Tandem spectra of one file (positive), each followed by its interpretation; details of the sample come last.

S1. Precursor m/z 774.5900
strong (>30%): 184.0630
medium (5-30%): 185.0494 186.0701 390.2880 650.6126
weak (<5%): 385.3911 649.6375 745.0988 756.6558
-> Ion formula probably C46H80NO8+. A better scan would help confirm this. Some main peaks are unassigned, so the spectrum may be mixed. It comes off at 1206 s.

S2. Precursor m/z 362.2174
strong (>30%): 345.1898 [C17H29O7+]
medium (5-30%): 101.1081 113.0570 115.0863 123.0846 157.0630 243.2024 302.2540 327.2031 344.2768
-> C17H32NO7+; most likely C17H28O7 as [M+NH4]+. No structure assigned. A better scan would help confirm this. It comes off at 1087 s.

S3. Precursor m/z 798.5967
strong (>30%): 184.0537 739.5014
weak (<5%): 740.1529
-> Ion formula probably C45H85NO8P+. A better scan would help confirm this. Some main peaks are unassigned, so the spectrum may be mixed. It comes off at 1234 s.

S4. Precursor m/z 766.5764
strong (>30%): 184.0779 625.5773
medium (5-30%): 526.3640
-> Ion formula probably C44H81NO7P+. Some main peaks are unassigned, so the spectrum may be mixed. It comes off at 1182 s.

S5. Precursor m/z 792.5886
strong (>30%): 184.0736 [C5H15NO4P+]
medium (5-30%): 651.5659 732.5883 733.6113
-> Ion formula probably C46H83NO7P+. Class: Glycerophospholipids. It comes off at 1174 s.

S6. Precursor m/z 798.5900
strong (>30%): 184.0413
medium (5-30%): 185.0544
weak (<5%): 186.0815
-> Ion formula probably C45H83NO8P+. The selected precursor is its M+2 isotope peak. It comes off at 1192 s.

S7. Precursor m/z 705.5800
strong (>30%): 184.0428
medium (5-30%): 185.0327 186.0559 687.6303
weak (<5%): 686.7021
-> Ion formula probably C40H82O7P+. A better scan would help confirm this. It comes off at 1115 s.

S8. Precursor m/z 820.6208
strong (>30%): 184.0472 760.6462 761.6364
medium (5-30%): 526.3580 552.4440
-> Ion formula probably C48H87NO7P+. It comes off at 1298 s.

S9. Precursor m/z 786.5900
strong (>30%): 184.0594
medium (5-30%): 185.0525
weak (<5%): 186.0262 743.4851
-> Ion formula probably C44H83NO8P+. The selected precursor is its M+2 isotope peak. It comes off at 1197 s.

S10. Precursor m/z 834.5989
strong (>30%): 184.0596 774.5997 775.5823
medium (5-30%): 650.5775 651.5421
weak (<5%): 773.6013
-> Ion formula probably C48H85NO8P+. A better scan would help confirm this. It comes off at 1193 s.

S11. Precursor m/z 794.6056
strong (>30%): 184.0973 [C9H14NO3+]
medium (5-30%): 526.3393 734.6223 735.6081 [C45H84O5P+]
-> C46H85NO7P+; most likely C46H84NO7P as [M+H]+. No structure assigned. Class: Glycerophospholipids. A better scan would help confirm this. It comes off at 1299 s.

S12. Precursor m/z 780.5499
strong (>30%): 146.9819 [C2H5NaO4P+] 575.5035 597.4854
medium (5-30%): 184.0735 465.2373 [C23H39NaO6P+] 721.4786 [C39H71NaO8P+] 780.5515 [C42H80NNaO8P+ precursor]
-> C42H80NNaO8P+; most likely C42H80NO8P as [M+Na]+. No structure assigned. Class: Glycerophospholipids. It comes off at 1151 s.

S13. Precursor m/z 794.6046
strong (>30%): 184.1099 [C6H19NO3P+]
medium (5-30%): 554.4088 [C32H59O5P+•] 653.7346
-> Ion formula probably C46H85NO7P+. This ion alone may not settle the call. It comes off at 1268 s.

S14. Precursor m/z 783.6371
strong (>30%): 184.0994 [C12H12N2+•]
medium (5-30%): 723.5885 724.5701 765.7729
-> Probably SM 40:3;O2, C45H87N2O6P, as [M+H]+. A better scan would help confirm this. It comes off at 1247 s.

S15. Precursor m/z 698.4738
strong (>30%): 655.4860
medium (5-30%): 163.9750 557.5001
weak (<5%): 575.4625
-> The ion is C36H70NNaO8P+. A better scan would help confirm this. Some main peaks are unassigned, so the spectrum may be mixed. It comes off at 1091 s.

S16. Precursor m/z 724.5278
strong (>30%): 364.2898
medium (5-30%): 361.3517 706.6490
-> Probably PE 36:3, C41H76NO8P, as [M+H-H2O]+. A better scan would help confirm this. It comes off at 1216 s.

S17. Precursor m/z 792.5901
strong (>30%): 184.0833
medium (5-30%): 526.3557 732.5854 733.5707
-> Ion formula probably C46H83NO7P+. It comes off at 1199 s.

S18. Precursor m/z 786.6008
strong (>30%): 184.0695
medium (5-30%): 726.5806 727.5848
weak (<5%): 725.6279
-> The ion is C44H85NO8P+. It comes off at 1230 s.

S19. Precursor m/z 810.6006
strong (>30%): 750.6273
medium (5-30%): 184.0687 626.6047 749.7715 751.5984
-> The ion is C46H85NO8P+. It comes off at 1259 s.

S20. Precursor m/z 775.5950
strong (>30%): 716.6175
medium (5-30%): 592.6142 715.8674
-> Ion formula probably C42H84N2O8P+. A better scan would help confirm this. It comes off at 1170 s.

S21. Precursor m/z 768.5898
strong (>30%): 184.0275 [C8H9O3P+•] 708.5617
medium (5-30%): 502.3361 627.5532 709.5579
weak (<5%): 707.5670
-> Ion formula probably C44H83NO7P+. A better scan would help confirm this. It comes off at 1220 s.

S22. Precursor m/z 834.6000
strong (>30%): 146.9821 [C2H5NaO4P+] 651.5328 775.5255 [C43H77NaO8P+] 834.6002 [C46H86NNaO8P+ precursor]
medium (5-30%): 629.5513
weak (<5%): 491.2537
-> Ion formula probably C46H86NNaO8P+. Class: Glycerophospholipids. It comes off at 1293 s.

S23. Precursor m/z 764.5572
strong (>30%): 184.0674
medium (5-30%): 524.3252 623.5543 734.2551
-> Ion formula probably C44H79NO7P+. A better scan would help confirm this. Some main peaks are unassigned, so the spectrum may be mixed. It comes off at 1107 s.

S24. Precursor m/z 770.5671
strong (>30%): 184.0703 711.5347 [C41H76O7P+]
weak (<5%): 587.5104
-> Ion formula probably C43H81NO8P+. It comes off at 1117 s.

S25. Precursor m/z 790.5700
strong (>30%): 607.5068 731.4991 [C41H73NaO7P+]
medium (5-30%): 146.9820 [C2H5NaO4P+] 585.5245 790.5732 [C44H82NNaO7P+ precursor]
-> C44H82NNaO7P+; most likely C44H82NO7P as [M+Na]+. No structure assigned. Class: Glycerophospholipids. It comes off at 1203 s.

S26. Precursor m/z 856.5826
strong (>30%): 146.9820 [C2H5NaO4P+] 673.5171
medium (5-30%): 651.5354 797.5104 [C45H75NaO8P+]
weak (<5%): 513.2382 [C27H39NaO6P+]
-> A weak lead: PC 40:6, C48H84NO8P, [M+Na]+. It comes off at 1221 s.

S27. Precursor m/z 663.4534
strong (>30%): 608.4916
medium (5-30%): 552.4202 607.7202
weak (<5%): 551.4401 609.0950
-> The ion is C42H64O4P+. A better scan would help confirm this. Some main peaks are unassigned, so the spectrum may be mixed. It comes off at 1273 s.

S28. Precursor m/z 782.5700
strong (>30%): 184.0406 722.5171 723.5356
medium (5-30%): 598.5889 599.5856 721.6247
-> Ion formula probably C44H81NO8P+. It comes off at 1145 s.

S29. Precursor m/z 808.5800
strong (>30%): 146.9820 [C2H5NaO4P+] 603.5352 625.5168 749.5099 [C41H75NaO8P+] 808.5842 [C44H84NNaO8P+ precursor]
weak (<5%): 465.2382
-> Ion formula probably C44H84NNaO8P+. It comes off at 1255 s.

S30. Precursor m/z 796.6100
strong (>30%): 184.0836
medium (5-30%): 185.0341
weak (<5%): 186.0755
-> Ion formula probably C46H85NO7P+. The selected precursor is its M+2 isotope peak. It comes off at 1216 s.

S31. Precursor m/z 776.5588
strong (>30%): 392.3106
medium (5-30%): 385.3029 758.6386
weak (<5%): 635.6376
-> The ion is C45H79NO7P+. A better scan would help confirm this. It comes off at 1295 s.

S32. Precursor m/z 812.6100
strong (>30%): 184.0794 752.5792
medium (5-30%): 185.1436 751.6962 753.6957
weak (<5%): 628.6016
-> Ion formula probably C46H85NO8P+. The selected precursor is its M+2 isotope peak. It comes off at 1260 s.

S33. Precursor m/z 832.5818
strong (>30%): 146.9819 [C2H5NaO4P+] 649.5170
medium (5-30%): 341.3054 [C21H41O3+] 627.5350 773.5096 [C43H75NaO8P+]
weak (<5%): 489.2374 [C25H39NaO6P+] 832.5834 [C46H84NNaO8P+ precursor]
-> A weak lead: PC 38:4, C46H84NO8P, [M+Na]+. It comes off at 1245 s.

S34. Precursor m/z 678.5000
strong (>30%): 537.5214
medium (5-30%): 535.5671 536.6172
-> Ion formula probably C44H69ClNO2+. A better scan would help confirm this. Some main peaks are unassigned, so the spectrum may be mixed. It comes off at 1092 s.

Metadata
Instrument: LTQ Velos ETD
Run type: pooled QC
Method: LC-MS/MS lipidomics, positive mode
Title: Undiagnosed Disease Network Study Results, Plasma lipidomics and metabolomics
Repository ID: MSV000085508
